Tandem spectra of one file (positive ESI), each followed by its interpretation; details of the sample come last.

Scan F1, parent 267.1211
mz 95.0855 intensity 5 ion C7H11+
mz 99.0441 intensity 6 ion C5H7O2+
mz 101.0236 intensity 7 ion C4H5O3+
mz 119.0857 intensity 5 ion C9H11+
mz 123.0805 intensity 6 ion C8H11O+
mz 149.0963 intensity 14 ion C10H13O+
mz 153.0547 intensity 5 ion C8H9O3+
mz 165.0548 intensity 20 ion C9H9O3+
mz 167.1069 intensity 5 ion C10H15O2+
mz 189.0913 intensity 7 ion C12H13O2+
mz 203.1071 intensity 16
mz 207.1019 intensity 26 ion C12H15O3+
mz 221.1179 intensity 8
mz 231.1015 intensity 9
mz 245.0472 intensity 21
mz 249.1121 intensity 5
mz 249.1482 intensity 5
mz 267.1208 intensity 100 ion C12H20NaO5+ (precursor)
Annotation: C12H20NaO5+; most likely C12H20O5 as [M+Na]+. No structure assigned. A better scan would help confirm this. Retention time: 198 s.

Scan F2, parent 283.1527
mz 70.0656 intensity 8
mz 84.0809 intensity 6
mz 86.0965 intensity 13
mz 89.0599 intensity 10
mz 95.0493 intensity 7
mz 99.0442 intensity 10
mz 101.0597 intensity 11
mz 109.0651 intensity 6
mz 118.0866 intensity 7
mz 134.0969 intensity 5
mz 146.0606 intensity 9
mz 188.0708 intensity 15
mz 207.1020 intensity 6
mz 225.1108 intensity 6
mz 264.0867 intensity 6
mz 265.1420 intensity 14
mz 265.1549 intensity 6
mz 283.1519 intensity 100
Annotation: Losses from the precursor: H2O to 265.1420. Small ions: 134.0969 C9H12N+, 118.0866 C5H12NO2+, 109.0651 C7H9O+, 101.0597 C5H9O2+, 99.0442 C5H7O2+, 95.0493 C6H7O+, 89.0599 C4H9O2+, 86.0965 C5H12N+, 84.0809 C5H10N+, 70.0656 C4H8N+. Commonly read as 89.0599 (polyethylene glycol unit), 86.0965 (leucine or isoleucine immonium), 84.0809 (lysine or pipecolate immonium), though other structures fit. Retention time: 138 s.

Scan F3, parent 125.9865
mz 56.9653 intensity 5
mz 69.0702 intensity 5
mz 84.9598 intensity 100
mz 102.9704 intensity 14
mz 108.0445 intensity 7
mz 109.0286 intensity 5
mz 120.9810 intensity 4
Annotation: Reads as calcium adduct ion (CaC3H4NO2+). Retention time: 120 s.

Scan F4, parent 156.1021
mz 67.0546 intensity 5 ion C5H7+
mz 69.0702 intensity 25 ion C5H9+
mz 78.9972 intensity 8
mz 83.0857 intensity 5 ion C6H11+
mz 93.0699 intensity 9 ion C7H9+
mz 95.0856 intensity 27 ion C7H11+
mz 97.0077 intensity 21
mz 97.0649 intensity 23 ion C6H9O+
mz 106.9921 intensity 56
mz 109.1012 intensity 4
mz 110.0601 intensity 11 ion C6H8NO+
mz 110.0966 intensity 10 ion C7H12N+
mz 111.0806 intensity 12 ion C7H11O+
mz 125.0028 intensity 59
mz 126.0916 intensity 9 ion C7H12NO+
mz 138.0917 intensity 16 ion C8H12NO+
mz 139.0758 intensity 13 ion C8H11O2+
mz 156.1020 intensity 100 ion C8H14NO2+ (precursor)
Annotation: C8H14NO2+; most likely C8H13NO2 as [M+H]+. No structure assigned. Retention time: 152 s.

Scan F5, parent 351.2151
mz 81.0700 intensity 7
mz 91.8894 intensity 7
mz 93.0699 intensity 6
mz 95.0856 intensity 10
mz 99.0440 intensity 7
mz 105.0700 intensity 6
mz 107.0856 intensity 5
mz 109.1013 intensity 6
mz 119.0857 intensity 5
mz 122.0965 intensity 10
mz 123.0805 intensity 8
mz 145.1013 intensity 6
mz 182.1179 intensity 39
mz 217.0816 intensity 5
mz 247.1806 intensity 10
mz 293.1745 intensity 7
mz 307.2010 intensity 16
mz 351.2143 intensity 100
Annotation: Small ions: 145.1013 C11H13+, 123.0805 C8H11O+, 122.0965 C8H12N+, 119.0857 C9H11+, 109.1013 C8H13+, 107.0856 C8H11+, 105.0700 C8H9+, 99.0440 C5H7O2+, 95.0856 C7H11+, 93.0699 C7H9+, 81.0700 C6H9+. Retention time: 222 s.

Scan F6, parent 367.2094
mz 81.0700 intensity 7 ion C6H9+
mz 95.0856 intensity 7 ion C7H11+
mz 97.0649 intensity 5 ion C6H9O+
mz 99.0441 intensity 6 ion C5H7O2+
mz 101.0598 intensity 100 ion C5H9O2+
mz 107.0856 intensity 5 ion C8H11+
mz 123.0806 intensity 7 ion C8H11O+
mz 133.1016 intensity 7 ion C10H13+
mz 147.1174 intensity 4 ion C11H15+
mz 159.0919 intensity 5
mz 188.0712 intensity 9
mz 315.1968 intensity 4
mz 349.1988 intensity 5 ion C18H30NaO5+
mz 356.7460 intensity 4
mz 367.2090 intensity 74 ion C18H32NaO6+ (precursor)
Annotation: Tentative composition C18H32NaO6+. Retention time: 225 s.
Ranked candidates for C18H32O6 [M+Na]+: triethyl nonane-1,1,7-tricarboxylate, CCOC(=O)C(CC)CCCCCC(C(=O)OCC)C(=O)OCC, p=8%; none of these, p=92%

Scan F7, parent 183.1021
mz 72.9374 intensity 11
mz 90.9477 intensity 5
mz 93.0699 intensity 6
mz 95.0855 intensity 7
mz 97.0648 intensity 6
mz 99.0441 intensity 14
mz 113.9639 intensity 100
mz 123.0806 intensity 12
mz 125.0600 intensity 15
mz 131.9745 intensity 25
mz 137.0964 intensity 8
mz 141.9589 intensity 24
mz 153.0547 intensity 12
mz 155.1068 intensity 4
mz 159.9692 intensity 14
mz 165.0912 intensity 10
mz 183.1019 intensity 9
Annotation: C10H15O3+; most likely C10H14O3 as [M+H]+. No structure assigned. Much of the strong signal is not assigned to this ion. Retention time: 135 s.

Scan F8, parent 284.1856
mz 81.0701 intensity 11 ion C6H9+
mz 89.0597 intensity 9
mz 95.0855 intensity 15 ion C7H11+
mz 99.0441 intensity 13 ion C5H7O2+
mz 105.0336 intensity 19 ion C7H5O+
mz 107.0856 intensity 15 ion C8H11+
mz 111.0806 intensity 10 ion C7H11O+
mz 119.0859 intensity 10 ion C9H11+
mz 121.1014 intensity 11 ion C9H13+
mz 123.0805 intensity 9 ion C8H11O+
mz 127.1120 intensity 14 ion C8H15O+
mz 139.1120 intensity 10 ion C9H15O+
mz 155.1066 intensity 16 ion C9H15O2+
mz 163.0753 intensity 100
mz 164.0789 intensity 10
mz 249.1484 intensity 14 ion C15H21O3+
mz 249.1835 intensity 8
mz 267.1593 intensity 10 ion C15H23O4+
Annotation: C15H26NO4+; most likely C15H22O4 as [M+NH4]+. No structure assigned. Retention time: 225 s.

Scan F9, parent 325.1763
mz 126.0916 intensity 9 ion C7H12NO+
mz 136.0760 intensity 10 ion C8H10NO+
mz 164.0706 intensity 100 ion C9H10NO2+
mz 165.0741 intensity 11
mz 182.0815 intensity 66 ion C9H12NO3+
mz 183.0849 intensity 7
Annotation: C16H25N2O5+; most likely C16H24N2O5 as [M+H]+. No structure assigned. A better scan would help confirm this. Retention time: 161 s.

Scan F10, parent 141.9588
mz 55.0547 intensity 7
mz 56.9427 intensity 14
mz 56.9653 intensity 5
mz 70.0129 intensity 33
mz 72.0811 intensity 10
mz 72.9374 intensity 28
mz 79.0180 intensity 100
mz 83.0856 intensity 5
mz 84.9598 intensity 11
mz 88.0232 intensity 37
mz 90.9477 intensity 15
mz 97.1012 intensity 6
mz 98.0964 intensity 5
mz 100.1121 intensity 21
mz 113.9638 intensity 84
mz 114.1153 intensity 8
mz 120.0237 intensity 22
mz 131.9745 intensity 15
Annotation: Reads as iron adduct ion (FeC3H4NO2+). Retention time: 226 s.

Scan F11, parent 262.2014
mz 85.0649 intensity 28 ion C5H9O+
mz 107.0856 intensity 10 ion C8H11+
mz 119.0857 intensity 8 ion C9H11+
mz 121.1013 intensity 100 ion C9H13+
mz 122.1047 intensity 13
mz 127.0754 intensity 7 ion C7H11O2+
mz 139.1122 intensity 9 ion C9H15O+
mz 145.1015 intensity 8 ion C11H13+
mz 149.0961 intensity 9 ion C10H13O+
mz 163.1117 intensity 25 ion C11H15O+
mz 167.1067 intensity 46 ion C10H15O2+
mz 181.1225 intensity 32 ion C11H17O2+
mz 185.1176 intensity 11 ion C10H17O3+
mz 191.1069 intensity 29
mz 209.1174 intensity 22
mz 209.1538 intensity 10 ion C13H21O2+
mz 227.1277 intensity 57
mz 228.1311 intensity 7
Annotation: C13H28NO4+; most likely C13H24O4 as [M+NH4]+. No structure assigned. Retention time: 155 s.

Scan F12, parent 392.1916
mz 57.0703 intensity 8 ion C4H9+
mz 71.0858 intensity 13 ion C5H11+
mz 86.0965 intensity 5
mz 149.0234 intensity 81 ion C8H5O3+
mz 150.0267 intensity 13
mz 153.0547 intensity 17 ion C8H9O3+
mz 167.0340 intensity 5 ion C8H7O4+
mz 185.0811 intensity 100 ion C9H13O4+
mz 186.0845 intensity 9
Annotation: Tentative composition C17H30NO9+. Retention time: 125 s.

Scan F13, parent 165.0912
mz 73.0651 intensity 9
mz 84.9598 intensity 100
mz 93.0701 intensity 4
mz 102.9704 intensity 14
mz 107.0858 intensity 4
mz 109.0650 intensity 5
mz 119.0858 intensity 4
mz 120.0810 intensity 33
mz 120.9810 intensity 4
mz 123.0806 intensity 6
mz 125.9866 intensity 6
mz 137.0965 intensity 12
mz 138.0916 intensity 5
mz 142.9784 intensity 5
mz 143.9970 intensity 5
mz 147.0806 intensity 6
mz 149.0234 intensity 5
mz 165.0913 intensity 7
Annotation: Losses from the precursor: CO to 137.0965. Small ions: 137.0965 C9H13O+, 123.0806 C8H11O+, 120.0810 C8H10N+, 109.0650 C7H9O+, 73.0651 C4H9O+. Commonly read as 120.0810 (phenylalanine immonium), though other structures fit. Retention time: 116 s.

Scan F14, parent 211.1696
mz 71.0494 intensity 17 ion C4H7O+
mz 81.0700 intensity 19 ion C6H9+
mz 93.0699 intensity 21 ion C7H9+
mz 95.0855 intensity 17 ion C7H11+
mz 99.0441 intensity 65 ion C5H7O2+
mz 105.0336 intensity 59
mz 107.0856 intensity 27 ion C8H11+
mz 119.0857 intensity 31
mz 121.1013 intensity 16 ion C9H13+
mz 123.1170 intensity 18 ion C9H15+
mz 133.1014 intensity 39 ion C10H13+
mz 135.1171 intensity 89 ion C10H15+
mz 137.0964 intensity 16 ion C9H13O+
mz 141.0913 intensity 15 ion C8H13O2+
mz 147.1170 intensity 33 ion C11H15+
mz 149.0599 intensity 100
mz 151.1119 intensity 50 ion C10H15O+
mz 175.1483 intensity 43 ion C13H19+
Annotation: C13H23O2+; most likely C13H22O2 as [M+H]+. No structure assigned. Retention time: 221 s.

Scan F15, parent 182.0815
mz 72.9374 intensity 10
mz 90.9477 intensity 4
mz 95.0492 intensity 4 ion C6H7O+
mz 98.9842 intensity 5
mz 113.9639 intensity 75
mz 123.0443 intensity 7 ion C7H7O2+
mz 123.0806 intensity 14 ion C8H11O+
mz 131.9746 intensity 18
mz 136.0760 intensity 81 ion C8H10NO+
mz 137.0793 intensity 7
mz 141.9589 intensity 19
mz 159.9693 intensity 11
mz 164.0706 intensity 100 ion C9H10NO2+
mz 165.0741 intensity 10
Annotation: C9H12NO3+; most likely C9H11NO3 as [M+H]+. No structure assigned. Retention time: 187 s.

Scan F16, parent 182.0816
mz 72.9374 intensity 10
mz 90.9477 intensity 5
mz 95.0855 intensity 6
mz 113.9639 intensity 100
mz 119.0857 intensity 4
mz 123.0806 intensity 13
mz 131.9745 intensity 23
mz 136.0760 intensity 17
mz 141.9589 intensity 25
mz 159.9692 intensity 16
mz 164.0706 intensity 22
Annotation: Tentative composition C9H12NO3+. Much of the strong signal is not assigned to this ion. Retention time: 164 s.

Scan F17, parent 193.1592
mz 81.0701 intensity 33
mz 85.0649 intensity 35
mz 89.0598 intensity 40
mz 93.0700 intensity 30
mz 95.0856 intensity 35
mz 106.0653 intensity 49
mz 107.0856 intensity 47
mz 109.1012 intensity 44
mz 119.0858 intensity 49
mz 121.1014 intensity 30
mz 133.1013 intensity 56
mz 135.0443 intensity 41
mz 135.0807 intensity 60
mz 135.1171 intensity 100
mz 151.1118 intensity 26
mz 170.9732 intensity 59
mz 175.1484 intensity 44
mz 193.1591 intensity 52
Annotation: Losses from the precursor: H2O to 175.1484, C3H6 to 151.1118. Small ions: 151.1118 C10H15O+, 135.1171 C10H15+, 135.0807 C9H11O+, 133.1013 C10H13+, 121.1014 C9H13+, 119.0858 C9H11+, 109.1012 C8H13+, 107.0856 C8H11+, 95.0856 C7H11+, 93.0700 C7H9+, 85.0649 C5H9O+, 81.0701 C6H9+. Retention time: 208 s.

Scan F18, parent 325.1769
mz 55.0547 intensity 4 ion C4H7+
mz 83.0492 intensity 1 ion C5H7O+
mz 84.0809 intensity 2 ion C5H10N+
mz 101.0598 intensity 5 ion C5H9O2+
mz 112.0757 intensity 2 ion C6H10NO+
mz 116.0707 intensity 2 ion C5H10NO2+
mz 127.0392 intensity 3 ion C6H7O3+
mz 130.0865 intensity 3 ion C6H12NO2+
mz 164.0707 intensity 2 ion C9H10NO2+
mz 181.0974 intensity 2 ion C9H13N2O2+
mz 196.0972 intensity 4 ion C10H14NO3+
mz 198.1129 intensity 4 ion C10H16NO3+
mz 199.1164 intensity 2
mz 207.1131 intensity 9 ion C11H15N2O2+
mz 220.0604 intensity 2
mz 225.1234 intensity 10 ion C11H17N2O3+
mz 307.1659 intensity 7 ion C16H23N2O4+
mz 325.1763 intensity 100 ion C16H25N2O5+ (precursor)
Annotation: Tentative composition C16H25N2O5+. Retention time: 141 s.

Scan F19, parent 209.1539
mz 71.0494 intensity 19 ion C4H7O+
mz 73.0651 intensity 15 ion C4H9O+
mz 93.0699 intensity 19 ion C7H9+
mz 99.0441 intensity 26 ion C5H7O2+
mz 99.0805 intensity 23 ion C6H11O+
mz 107.0856 intensity 16 ion C8H11+
mz 119.0857 intensity 15 ion C9H11+
mz 123.0443 intensity 38 ion C7H7O2+
mz 123.0806 intensity 40 ion C8H11O+
mz 131.0858 intensity 15 ion C10H11+
mz 133.1014 intensity 24 ion C10H13+
mz 147.1170 intensity 18 ion C11H15+
mz 149.0598 intensity 91
mz 151.1119 intensity 57 ion C10H15O+
mz 153.0911 intensity 15 ion C9H13O2+
mz 165.0912 intensity 50 ion C10H13O2+
mz 193.0864 intensity 100
mz 193.1227 intensity 19 ion C12H17O2+
Annotation: Tentative composition C13H21O2+. Retention time: 165 s.
Ranked candidates for C13H20O2 [M+H]+: CC(=O)C=CC12OC1(C)CCCC2(C)C, p=47%; hydroxy-beta-ionone, CC(=O)C=CC1=C(C)CC(O)CC1(C)C, p=3%; CC1=CC(=O)CC(C)(C)C1C=CC(C)O, p=3%; none of these, p=47%

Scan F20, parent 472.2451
mz 124.0759 intensity 6 ion C7H10NO+
mz 168.0656 intensity 5 ion C8H10NO3+
mz 168.1021 intensity 11 ion C9H14NO2+
mz 180.1021 intensity 100 ion C10H14NO2+
mz 181.1055 intensity 11
mz 303.1703 intensity 27 ion C17H23N2O3+
mz 304.1741 intensity 5
mz 347.1602 intensity 23 ion C18H23N2O5+
mz 348.1635 intensity 5
Annotation: Tentative composition C25H34N3O6+. A better scan would help confirm this. Retention time: 203 s.

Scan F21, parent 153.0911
mz 67.0546 intensity 9 ion C5H7+
mz 72.0810 intensity 14
mz 72.9374 intensity 33
mz 81.0700 intensity 12 ion C6H9+
mz 90.9477 intensity 11
mz 93.0699 intensity 29 ion C7H9+
mz 95.0491 intensity 95 ion C6H7O+
mz 107.0856 intensity 17 ion C8H11+
mz 111.0442 intensity 11 ion C6H7O2+
mz 111.0806 intensity 16 ion C7H11O+
mz 113.9638 intensity 100
mz 125.0599 intensity 27 ion C7H9O2+
mz 126.0915 intensity 10
mz 130.0171 intensity 20
mz 131.9745 intensity 18
mz 135.0807 intensity 14 ion C9H11O+
mz 139.0393 intensity 13
mz 153.0912 intensity 14 ion C9H13O2+ (precursor)
Annotation: C9H13O2+; most likely C9H12O2 as [M+H]+. No structure assigned. Retention time: 127 s.

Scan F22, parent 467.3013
mz 55.0547 intensity 15 ion C4H7+
mz 81.0701 intensity 15 ion C6H9+
mz 83.0857 intensity 18 ion C6H11+
mz 85.0649 intensity 87 ion C5H9O+
mz 95.0855 intensity 16 ion C7H11+
mz 99.0804 intensity 36 ion C6H11O+
mz 107.0856 intensity 21 ion C8H11+
mz 111.0807 intensity 25 ion C7H11O+
mz 121.1015 intensity 21 ion C9H13+
mz 125.0965 intensity 45 ion C8H13O+
mz 127.0753 intensity 16 ion C7H11O2+
mz 133.1014 intensity 20 ion C10H13+
mz 180.1022 intensity 100
mz 225.1276 intensity 16 ion C16H17O+
mz 251.1797 intensity 26 ion C19H23+
mz 343.1292 intensity 16
mz 413.2686 intensity 16 ion C26H37O4+
mz 431.2787 intensity 34 ion C26H39O5+
Annotation: The ion is C26H43O7+. A better scan would help confirm this. Retention time: 204 s.

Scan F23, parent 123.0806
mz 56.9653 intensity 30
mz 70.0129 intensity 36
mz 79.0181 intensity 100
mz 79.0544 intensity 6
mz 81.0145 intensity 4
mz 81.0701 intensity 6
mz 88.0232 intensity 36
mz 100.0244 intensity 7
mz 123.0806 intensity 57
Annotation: C8H11O+; most likely C8H10O as [M+H]+. No structure assigned. Retention time: 227 s.

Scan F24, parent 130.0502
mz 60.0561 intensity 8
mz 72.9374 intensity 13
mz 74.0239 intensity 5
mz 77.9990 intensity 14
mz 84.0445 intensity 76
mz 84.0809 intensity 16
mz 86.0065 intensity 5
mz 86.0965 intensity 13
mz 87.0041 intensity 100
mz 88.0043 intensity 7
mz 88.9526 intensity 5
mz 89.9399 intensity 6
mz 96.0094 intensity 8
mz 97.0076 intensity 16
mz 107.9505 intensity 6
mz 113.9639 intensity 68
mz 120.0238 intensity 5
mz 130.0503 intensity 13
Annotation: C5H8NO3+; most likely C5H7NO3 as [M+H]+. No structure assigned. Much of the strong signal is not assigned to this ion. Retention time: 121 s.

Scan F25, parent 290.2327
mz 93.0699 intensity 21 ion C7H9+
mz 99.0441 intensity 34 ion C5H7O2+
mz 99.0804 intensity 21 ion C6H11O+
mz 100.0757 intensity 53
mz 101.0598 intensity 26 ion C5H9O2+
mz 109.0649 intensity 23 ion C7H9O+
mz 123.0807 intensity 33 ion C8H11O+
mz 125.0964 intensity 31 ion C8H13O+
mz 127.0755 intensity 59 ion C7H11O2+
mz 133.1018 intensity 27 ion C10H13+
mz 146.0602 intensity 71
mz 151.1118 intensity 25 ion C10H15O+
mz 153.0914 intensity 37 ion C9H13O2+
mz 169.0860 intensity 34
mz 191.1433 intensity 24 ion C13H19O+
mz 209.1538 intensity 100 ion C13H21O2+
mz 227.1646 intensity 26 ion C13H23O3+
mz 237.1124 intensity 25
Annotation: Tentative composition C15H32NO4+. Retention time: 157 s.

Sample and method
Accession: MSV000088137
